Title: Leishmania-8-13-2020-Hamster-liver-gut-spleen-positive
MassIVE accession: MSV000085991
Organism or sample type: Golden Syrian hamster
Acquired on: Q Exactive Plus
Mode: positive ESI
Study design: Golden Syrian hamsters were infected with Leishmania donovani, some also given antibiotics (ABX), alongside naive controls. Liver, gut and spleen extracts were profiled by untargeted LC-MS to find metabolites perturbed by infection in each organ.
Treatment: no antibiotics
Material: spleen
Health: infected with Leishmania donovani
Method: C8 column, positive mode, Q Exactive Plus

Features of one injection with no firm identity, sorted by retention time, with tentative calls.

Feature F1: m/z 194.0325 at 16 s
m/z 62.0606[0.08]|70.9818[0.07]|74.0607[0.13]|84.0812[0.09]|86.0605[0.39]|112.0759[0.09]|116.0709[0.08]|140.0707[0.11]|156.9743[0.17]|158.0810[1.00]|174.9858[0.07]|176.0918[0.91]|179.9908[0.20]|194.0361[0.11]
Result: Ion formula C6H9KN3O2+; adduct and structure open. This ion alone may not settle the call. Some main peaks are unassigned, so the spectrum may be mixed.

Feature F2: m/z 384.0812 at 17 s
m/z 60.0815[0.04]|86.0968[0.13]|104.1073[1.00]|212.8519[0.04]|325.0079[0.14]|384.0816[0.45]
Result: Fragments with one fitting formula: 104.1073 C5H14NO+, 86.0968 C5H12N+. Commonly read as 104.1073 (choline), though other structures fit. Ranked ion formulas (unconfirmed): C21H19ClNO2S+ (79% of fragment height).

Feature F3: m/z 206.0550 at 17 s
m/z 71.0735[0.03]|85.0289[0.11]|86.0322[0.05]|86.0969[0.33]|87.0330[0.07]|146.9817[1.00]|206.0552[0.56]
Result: Likely Phosphocholine, C[N+](C)(C)CCOP(=O)([O-])O (C5H14NO4P, [M+Na]+). Confidence 0.90.
Structure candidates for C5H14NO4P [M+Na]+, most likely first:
Phosphocholine, C[N+](C)(C)CCOP(=O)([O-])O: 0.90
none of these: 0.10
Peaks:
86.0969: C5H12N+ (loss of H2NaO4P)
146.9817: C2H5NaO4P+ (loss of C3H9N)
206.0552: precursor
